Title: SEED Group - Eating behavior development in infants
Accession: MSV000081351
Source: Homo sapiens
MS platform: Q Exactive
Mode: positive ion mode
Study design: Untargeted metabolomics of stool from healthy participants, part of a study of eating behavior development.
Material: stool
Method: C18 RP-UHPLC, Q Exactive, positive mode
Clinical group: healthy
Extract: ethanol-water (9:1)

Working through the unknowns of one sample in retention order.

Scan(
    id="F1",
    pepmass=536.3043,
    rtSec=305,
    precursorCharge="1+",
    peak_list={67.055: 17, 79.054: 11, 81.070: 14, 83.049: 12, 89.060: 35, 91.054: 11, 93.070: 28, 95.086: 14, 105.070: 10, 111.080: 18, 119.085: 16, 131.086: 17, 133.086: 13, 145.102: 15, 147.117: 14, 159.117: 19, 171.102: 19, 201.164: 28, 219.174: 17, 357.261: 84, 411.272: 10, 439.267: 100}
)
Main product ions: 201.164 C15H21+, 171.102 C9H15O3+, 159.117 C12H15+, 111.080 C7H11O+, 93.070 C7H9+, 89.060 C4H9O2+. Ion C25H46NO11+, likely [M+NH4]+ of C25H42O11; structure open. Estimated probability 0.88.

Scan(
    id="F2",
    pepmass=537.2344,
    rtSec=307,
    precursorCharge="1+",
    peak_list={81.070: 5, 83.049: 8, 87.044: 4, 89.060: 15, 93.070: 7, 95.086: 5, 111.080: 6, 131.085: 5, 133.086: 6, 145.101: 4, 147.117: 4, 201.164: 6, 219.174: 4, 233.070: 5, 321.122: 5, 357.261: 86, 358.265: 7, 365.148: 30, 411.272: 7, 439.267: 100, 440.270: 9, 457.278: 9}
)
Main product ions: 457.278 C22H42NaO8+, 439.267 C22H40NaO7+, 411.272 C21H40NaO6+, 357.261 C18H38NaO5+, 89.060 C4H9O2+, 83.049 C5H7O+. Ion C22H42NaO11S+, likely [M+Na]+ of C22H42O11S; structure open. Class: Fatty Acyls. Estimated probability 0.72.
Structure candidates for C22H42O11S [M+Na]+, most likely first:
CCCCCCCCCCOCCOCCOCCOCCOC(=O)CC(C(=O)O)S(=O)(=O)O (in silico) 0.10
CCCCCCCCCCOCCOCCOCCOCCOC(=O)C(CC(=O)O)S(=O)(=O)O (in silico) 0.06
O=C(CC(C(=O)O)S(=O)(=O)O)OCCCCCCCCCCCCOCCOCCOCCO 0.04
something else 0.80

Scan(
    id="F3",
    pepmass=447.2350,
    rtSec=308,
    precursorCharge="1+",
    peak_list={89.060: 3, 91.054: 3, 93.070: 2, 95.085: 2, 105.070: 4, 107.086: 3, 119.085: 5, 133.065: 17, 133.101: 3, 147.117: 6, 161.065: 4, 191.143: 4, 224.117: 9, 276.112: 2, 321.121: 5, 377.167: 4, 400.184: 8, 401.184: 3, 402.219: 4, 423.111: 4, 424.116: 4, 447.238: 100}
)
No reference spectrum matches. No confident formula. Small ions: 147.117 C11H15+, 119.085 C9H11+, 107.086 C8H11+, 105.070 C8H9+, 89.060 C4H9O2+.

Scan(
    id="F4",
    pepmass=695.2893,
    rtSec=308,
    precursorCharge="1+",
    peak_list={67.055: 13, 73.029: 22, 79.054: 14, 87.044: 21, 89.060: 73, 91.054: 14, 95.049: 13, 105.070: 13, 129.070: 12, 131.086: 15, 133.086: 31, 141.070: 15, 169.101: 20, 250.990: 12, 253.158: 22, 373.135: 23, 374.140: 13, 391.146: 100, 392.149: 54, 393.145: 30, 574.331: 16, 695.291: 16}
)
Ion formula probably C32H48NaO15+. This ion alone may not settle the call. Estimated probability 0.60.

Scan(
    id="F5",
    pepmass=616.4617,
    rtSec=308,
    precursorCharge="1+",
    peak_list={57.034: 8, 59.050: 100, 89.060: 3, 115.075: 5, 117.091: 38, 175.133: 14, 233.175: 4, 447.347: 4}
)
Likely PPG (10), CC(O)COC(C)COC(C)COC(C)COC(C)COC(C)COC(C)COC(C)COC(C)COC(C)CO (C30H62O11, [M+NH4]+). Class: Organooxygen compounds. Estimated probability 0.81.
Structure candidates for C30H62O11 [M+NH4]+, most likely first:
PPG (10), CC(O)COC(C)COC(C)COC(C)COC(C)COC(C)COC(C)COC(C)COC(C)COC(C)CO 0.81
CC(O)COC(C)COC(C)COC(C)COC(C)COCC(C)OCC(C)OCC(C)OCC(C)OCC(C)O 0.06
something else 0.13

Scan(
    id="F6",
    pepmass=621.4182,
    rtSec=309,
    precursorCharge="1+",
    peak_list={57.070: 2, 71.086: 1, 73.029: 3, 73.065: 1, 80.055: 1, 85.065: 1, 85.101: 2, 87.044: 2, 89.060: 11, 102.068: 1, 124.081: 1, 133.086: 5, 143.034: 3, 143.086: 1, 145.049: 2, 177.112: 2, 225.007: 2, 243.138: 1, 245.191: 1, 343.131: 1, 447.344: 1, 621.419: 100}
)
Assigned ions: 143.034 C6H7O4+, 89.060 C4H9O2+, 73.029 C3H5O2+. Ion formula probably C30H62NaO11+. Estimated probability 0.71.
Structure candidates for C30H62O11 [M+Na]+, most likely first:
CCCCCCCCCCOCCOCCOCCOCCOCCOCCOCCOCCOCCOCCO 0.37
something else 0.63

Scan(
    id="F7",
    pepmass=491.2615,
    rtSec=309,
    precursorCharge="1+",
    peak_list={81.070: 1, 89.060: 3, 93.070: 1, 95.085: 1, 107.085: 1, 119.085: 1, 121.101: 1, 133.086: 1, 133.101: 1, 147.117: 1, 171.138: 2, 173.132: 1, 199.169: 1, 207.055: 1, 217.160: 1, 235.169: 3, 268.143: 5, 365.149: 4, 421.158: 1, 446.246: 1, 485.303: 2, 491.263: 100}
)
Ion formula probably C25H40NaO8+. The call may need more than this one scan. Estimated probability 0.59.

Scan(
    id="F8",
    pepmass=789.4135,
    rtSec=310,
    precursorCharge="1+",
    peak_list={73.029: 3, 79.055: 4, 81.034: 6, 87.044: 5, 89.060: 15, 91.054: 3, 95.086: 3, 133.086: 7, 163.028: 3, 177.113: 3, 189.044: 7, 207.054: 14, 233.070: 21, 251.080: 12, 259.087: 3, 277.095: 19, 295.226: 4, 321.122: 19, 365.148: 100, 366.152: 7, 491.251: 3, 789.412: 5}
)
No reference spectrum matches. No confident formula. Small ions: 89.060 C4H9O2+, 87.044 C4H7O2+, 81.034 C5H5O+.

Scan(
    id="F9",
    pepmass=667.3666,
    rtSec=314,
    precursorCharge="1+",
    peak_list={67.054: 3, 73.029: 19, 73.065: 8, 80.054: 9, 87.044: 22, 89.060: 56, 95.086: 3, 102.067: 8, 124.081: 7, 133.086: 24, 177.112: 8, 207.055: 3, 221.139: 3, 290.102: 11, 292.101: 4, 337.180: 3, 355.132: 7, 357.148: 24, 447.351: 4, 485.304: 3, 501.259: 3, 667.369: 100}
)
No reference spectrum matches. No confident formula. Small ions: 95.086 C7H11+, 89.060 C4H9O2+, 87.044 C4H7O2+, 73.065 C4H9O+, 73.029 C3H5O2+.

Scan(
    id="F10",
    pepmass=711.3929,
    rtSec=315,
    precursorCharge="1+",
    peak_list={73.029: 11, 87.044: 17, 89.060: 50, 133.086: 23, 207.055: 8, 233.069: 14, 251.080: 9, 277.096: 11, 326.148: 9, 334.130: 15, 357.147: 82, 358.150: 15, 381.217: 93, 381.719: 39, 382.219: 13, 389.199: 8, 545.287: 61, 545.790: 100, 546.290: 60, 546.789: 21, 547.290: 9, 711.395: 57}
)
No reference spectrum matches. No confident formula. Small ions: 89.060 C4H9O2+, 87.044 C4H7O2+, 73.029 C3H5O2+.

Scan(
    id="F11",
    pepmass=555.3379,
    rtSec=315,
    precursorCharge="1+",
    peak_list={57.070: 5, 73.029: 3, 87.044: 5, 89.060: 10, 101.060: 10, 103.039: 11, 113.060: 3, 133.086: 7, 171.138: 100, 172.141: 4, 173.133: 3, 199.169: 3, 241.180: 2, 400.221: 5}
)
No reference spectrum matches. Ranked ion formulas (unconfirmed): C26H51O12+, score 0.70; C27H47N4O8+, score 0.08. If right, neutral C26H50O12, [M+H]+. If C26H51O12+: assigned ions: 171.138 C10H19O2+, 103.039 C4H7O3+, 89.060 C4H9O2+.

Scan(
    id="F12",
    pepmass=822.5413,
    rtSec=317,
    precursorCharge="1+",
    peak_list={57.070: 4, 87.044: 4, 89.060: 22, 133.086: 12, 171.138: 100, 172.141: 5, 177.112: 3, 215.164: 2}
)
Likely CCCCCCCC(=O)OCCOCCOCCOCCOCCOCCOCCOCCOCCOCCOCCOCCOCCOCCOCCO (C38H76O17, [M+NH4]+). Class: Fatty Acyls. Estimated probability 0.73.
Structure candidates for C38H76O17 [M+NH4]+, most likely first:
CCCCCCCC(=O)OCCOCCOCCOCCOCCOCCOCCOCCOCCOCCOCCOCCOCCOCCOCCO 0.73
CCCCC(CC)C(=O)OCCOCCOCCOCCOCCOCCOCCOCCOCCOCCOCCOCCOCCOCCOCCO 0.04
something else 0.23

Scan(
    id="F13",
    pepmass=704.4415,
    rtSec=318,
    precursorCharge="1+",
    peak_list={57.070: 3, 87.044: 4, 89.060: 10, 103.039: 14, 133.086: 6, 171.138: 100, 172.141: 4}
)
[M+NH4]+ of C32H62O15; best candidate, uncertain: CCCCCCCC(=O)OCCOCCOCCOCCOCCOCCOCCOCCOCCOCCOCCOCC(=O)O. Class: Carboxylic acids and derivatives. Estimated probability 0.54.
Structure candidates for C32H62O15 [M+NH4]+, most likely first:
CCCCCCCC(=O)OCCOCCOCCOCCOCCOCCOCCOCCOCCOCCOCCOCC(=O)O 0.54
CCCCCCCC(=O)OCCOC(=O)COCCOCCOCCOCCOCCOCCOCCOCCOCCOCCO (in silico) 0.03
something else 0.43

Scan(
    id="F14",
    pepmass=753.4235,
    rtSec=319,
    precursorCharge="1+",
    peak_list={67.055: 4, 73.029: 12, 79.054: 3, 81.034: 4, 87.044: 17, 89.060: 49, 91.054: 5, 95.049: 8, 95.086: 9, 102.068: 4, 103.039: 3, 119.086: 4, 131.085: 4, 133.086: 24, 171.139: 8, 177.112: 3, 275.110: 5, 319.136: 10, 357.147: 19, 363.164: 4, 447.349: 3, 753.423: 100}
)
Assigned ions: 89.060 C4H9O2+, 87.044 C4H7O2+, 73.029 C3H5O2+. Ion C34H66NaO16+, likely [M+Na]+ of C34H66O16; structure open. Estimated probability 0.79.
Structure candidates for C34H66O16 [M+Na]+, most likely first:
CCCCCCCC(=O)OCCOCCOCCOCCOCCOCCOCCOCCOCCOCCOCCOCCOCC(=O)O 0.41
CCCCC(CC)C(=O)OCCOCCOCCOCCOCCOCCOCCOCCOCCOCCOCCOCCOCC(=O)O 0.09
something else 0.50

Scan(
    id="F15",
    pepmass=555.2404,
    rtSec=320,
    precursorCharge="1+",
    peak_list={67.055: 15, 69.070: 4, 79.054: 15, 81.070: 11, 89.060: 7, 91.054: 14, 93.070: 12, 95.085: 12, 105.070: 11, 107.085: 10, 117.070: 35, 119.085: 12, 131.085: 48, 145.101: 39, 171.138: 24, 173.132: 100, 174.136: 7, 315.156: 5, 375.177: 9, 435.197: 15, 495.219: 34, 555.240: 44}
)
Ion C25H40NaO12+, likely [M+Na]+ of C25H40O12; structure open. This ion alone may not settle the call. Estimated probability 0.73.
